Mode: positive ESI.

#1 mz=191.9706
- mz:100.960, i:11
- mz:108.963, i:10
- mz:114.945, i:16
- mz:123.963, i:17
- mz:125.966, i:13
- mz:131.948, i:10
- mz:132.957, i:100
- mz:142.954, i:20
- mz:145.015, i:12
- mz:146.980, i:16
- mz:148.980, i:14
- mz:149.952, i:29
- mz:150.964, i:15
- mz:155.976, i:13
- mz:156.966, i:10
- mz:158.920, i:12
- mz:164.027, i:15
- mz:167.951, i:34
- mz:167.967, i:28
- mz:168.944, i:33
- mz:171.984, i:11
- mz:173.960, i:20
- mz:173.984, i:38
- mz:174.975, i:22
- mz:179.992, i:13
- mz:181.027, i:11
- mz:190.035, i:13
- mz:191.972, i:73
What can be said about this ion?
Reads as inorganic or metal-containing ion. Estimated probability 0.65. tR 14.1 min.

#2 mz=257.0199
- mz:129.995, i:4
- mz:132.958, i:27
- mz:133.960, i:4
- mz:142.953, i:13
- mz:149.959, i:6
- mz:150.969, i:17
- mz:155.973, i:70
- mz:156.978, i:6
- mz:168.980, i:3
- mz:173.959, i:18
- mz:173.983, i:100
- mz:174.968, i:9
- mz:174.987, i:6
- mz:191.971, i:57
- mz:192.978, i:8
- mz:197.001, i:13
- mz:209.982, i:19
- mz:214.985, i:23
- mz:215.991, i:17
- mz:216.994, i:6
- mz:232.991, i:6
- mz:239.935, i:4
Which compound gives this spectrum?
Reads as inorganic or metal-containing ion. Estimated probability 0.80. tR 14.6 min.

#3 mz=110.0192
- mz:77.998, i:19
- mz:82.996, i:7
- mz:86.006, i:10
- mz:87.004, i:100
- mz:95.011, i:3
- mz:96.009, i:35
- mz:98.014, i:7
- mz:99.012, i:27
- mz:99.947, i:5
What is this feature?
Reads as magnesium adduct ion (MgC2H7O2Na+). This scan alone may not settle the call. Estimated probability 0.80. tR 14.1 min.

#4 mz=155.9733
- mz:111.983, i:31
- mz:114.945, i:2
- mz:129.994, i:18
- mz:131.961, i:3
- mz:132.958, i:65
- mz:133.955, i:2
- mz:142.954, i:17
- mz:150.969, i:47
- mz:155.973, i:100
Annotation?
Reads as inorganic or metal-containing ion. Estimated probability 0.80. tR 14.4 min.

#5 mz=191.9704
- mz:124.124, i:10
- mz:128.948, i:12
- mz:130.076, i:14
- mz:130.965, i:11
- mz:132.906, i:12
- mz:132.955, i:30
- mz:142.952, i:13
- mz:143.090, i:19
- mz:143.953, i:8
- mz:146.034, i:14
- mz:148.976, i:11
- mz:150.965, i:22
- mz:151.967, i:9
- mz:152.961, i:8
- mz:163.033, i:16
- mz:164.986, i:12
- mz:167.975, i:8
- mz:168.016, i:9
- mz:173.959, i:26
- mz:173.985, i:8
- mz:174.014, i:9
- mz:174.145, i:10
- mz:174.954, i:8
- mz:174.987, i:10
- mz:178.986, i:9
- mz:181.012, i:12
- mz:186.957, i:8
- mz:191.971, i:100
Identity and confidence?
Reads as inorganic or metal-containing ion. Estimated probability 0.65. tR 14.5 min.

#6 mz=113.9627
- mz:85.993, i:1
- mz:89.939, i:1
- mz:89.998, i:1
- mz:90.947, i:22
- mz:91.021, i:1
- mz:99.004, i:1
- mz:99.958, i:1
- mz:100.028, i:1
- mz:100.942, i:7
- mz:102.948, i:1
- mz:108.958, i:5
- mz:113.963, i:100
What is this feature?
Reads as inorganic or metal-containing ion. Estimated probability 0.80. tR 14.1 min.

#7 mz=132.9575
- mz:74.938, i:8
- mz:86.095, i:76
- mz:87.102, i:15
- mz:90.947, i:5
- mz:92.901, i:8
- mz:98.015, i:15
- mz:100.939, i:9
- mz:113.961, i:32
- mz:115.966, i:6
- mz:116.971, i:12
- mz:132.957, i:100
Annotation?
Reads as iron adduct ion (FeC2H5O3+). This scan alone may not settle the call. Estimated probability 0.95. tR 14.3 min.

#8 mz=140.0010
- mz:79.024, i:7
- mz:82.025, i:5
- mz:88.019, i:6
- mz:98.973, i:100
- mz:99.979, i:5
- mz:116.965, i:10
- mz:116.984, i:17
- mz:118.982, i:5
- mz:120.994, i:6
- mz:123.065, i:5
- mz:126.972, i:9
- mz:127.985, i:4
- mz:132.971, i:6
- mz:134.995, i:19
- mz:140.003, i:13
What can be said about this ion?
Reads as inorganic or metal-containing ion. Estimated probability 0.80. tR 14.6 min.

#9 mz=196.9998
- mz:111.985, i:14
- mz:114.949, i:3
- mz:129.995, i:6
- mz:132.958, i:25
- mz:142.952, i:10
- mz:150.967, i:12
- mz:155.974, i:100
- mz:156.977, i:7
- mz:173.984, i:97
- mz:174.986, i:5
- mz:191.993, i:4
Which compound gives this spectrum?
Reads as inorganic or metal-containing ion. Estimated probability 0.80. tR 14.5 min.

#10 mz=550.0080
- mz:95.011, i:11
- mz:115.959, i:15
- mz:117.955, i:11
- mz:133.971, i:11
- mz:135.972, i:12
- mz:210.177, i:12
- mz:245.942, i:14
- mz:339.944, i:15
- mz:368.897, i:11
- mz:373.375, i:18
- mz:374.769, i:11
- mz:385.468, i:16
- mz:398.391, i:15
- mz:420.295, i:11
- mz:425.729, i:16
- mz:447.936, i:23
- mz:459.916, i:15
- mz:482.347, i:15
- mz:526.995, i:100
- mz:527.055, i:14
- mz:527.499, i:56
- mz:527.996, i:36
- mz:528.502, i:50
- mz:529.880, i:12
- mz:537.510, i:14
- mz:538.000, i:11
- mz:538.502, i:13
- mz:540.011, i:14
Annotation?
Reads as inorganic or metal-containing ion. Estimated probability 0.65. tR 14.4 min.

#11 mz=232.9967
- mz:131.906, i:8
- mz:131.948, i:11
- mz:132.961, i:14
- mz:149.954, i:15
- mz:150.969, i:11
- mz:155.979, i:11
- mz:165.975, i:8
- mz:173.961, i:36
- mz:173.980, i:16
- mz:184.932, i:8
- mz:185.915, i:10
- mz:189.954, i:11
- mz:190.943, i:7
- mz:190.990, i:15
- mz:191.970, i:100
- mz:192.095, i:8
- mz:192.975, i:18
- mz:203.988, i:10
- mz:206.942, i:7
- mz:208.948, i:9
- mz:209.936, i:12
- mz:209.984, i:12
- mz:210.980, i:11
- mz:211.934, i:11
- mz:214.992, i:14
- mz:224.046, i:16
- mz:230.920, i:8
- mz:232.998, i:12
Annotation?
Reads as inorganic or metal-containing ion. Estimated probability 0.65. tR 14.2 min.

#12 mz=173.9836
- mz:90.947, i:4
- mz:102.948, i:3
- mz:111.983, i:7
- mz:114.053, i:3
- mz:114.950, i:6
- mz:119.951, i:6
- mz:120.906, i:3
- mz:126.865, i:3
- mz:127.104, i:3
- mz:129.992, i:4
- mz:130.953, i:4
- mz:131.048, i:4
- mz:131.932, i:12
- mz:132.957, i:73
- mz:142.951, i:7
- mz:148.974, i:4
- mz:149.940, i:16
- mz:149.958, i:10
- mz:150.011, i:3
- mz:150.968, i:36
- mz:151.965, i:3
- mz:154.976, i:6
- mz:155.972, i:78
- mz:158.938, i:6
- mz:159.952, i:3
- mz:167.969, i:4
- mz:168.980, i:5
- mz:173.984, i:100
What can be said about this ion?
Reads as inorganic or metal-containing ion. Estimated probability 0.80. tR 14.5 min.

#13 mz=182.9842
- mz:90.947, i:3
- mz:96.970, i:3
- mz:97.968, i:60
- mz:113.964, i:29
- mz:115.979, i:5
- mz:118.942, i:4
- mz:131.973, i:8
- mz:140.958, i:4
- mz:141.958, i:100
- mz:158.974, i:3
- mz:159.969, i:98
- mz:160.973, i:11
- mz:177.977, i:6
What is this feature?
Reads as inorganic or metal-containing ion. Estimated probability 0.80. tR 14.2 min.

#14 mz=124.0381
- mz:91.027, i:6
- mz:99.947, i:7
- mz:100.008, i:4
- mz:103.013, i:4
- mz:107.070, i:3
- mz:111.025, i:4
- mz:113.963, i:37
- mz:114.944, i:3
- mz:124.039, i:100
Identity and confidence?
Reads as inorganic or metal-containing ion. This scan alone may not settle the call. Estimated probability 0.78. tR 14.3 min.

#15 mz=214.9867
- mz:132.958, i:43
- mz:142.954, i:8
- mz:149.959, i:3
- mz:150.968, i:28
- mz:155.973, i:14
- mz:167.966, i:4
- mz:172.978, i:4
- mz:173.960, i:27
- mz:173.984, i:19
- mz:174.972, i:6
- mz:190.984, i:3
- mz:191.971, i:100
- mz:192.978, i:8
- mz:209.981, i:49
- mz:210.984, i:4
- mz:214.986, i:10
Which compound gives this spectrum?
Reads as inorganic or metal-containing ion. Estimated probability 0.80. tR 14.1 min.

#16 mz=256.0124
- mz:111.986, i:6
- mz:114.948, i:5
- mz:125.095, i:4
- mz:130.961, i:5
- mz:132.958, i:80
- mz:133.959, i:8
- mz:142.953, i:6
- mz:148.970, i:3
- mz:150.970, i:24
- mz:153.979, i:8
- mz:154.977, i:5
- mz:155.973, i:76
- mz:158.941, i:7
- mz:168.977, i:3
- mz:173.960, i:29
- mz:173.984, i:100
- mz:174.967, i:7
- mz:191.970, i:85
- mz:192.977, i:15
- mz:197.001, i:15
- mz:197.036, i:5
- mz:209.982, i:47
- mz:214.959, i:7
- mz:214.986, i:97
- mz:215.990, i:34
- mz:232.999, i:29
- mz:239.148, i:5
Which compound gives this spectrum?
Reads as inorganic or metal-containing ion. Estimated probability 0.80. tR 14.1 min.

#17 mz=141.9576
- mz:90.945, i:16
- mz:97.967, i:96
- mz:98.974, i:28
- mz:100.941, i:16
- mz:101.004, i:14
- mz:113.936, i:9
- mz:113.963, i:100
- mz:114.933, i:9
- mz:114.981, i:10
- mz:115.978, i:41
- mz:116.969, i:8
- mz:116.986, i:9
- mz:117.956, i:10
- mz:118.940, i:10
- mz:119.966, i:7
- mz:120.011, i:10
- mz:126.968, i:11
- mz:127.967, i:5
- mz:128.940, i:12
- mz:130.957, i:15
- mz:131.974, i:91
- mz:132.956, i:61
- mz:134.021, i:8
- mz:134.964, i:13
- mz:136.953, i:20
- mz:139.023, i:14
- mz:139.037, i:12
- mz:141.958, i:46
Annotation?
Reads as inorganic or metal-containing ion. Estimated probability 0.80. tR 14.4 min.

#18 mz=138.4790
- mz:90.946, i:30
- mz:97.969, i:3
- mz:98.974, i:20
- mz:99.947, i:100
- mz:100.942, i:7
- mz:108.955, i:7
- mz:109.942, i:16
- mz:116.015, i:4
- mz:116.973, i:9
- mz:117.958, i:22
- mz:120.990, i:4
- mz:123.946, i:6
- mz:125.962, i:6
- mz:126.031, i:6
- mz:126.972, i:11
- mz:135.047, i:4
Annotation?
Reads as inorganic or metal-containing ion. Estimated probability 0.80. tR 14.0 min.

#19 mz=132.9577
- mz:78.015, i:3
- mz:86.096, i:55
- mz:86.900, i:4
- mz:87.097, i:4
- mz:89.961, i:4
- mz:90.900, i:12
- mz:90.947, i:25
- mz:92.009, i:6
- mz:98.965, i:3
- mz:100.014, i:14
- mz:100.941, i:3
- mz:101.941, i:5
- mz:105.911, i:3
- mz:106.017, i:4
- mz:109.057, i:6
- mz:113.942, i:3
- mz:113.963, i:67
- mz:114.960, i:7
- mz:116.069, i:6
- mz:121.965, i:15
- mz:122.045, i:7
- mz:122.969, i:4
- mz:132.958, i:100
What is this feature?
Reads as iron adduct ion (FeC2H5O3+). Estimated probability 0.97. tR 14.0 min.

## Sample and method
Sample origin: Mus musculus
Mass spectrometer: maXis
Dataset: CalTech murine model autism study
MassIVE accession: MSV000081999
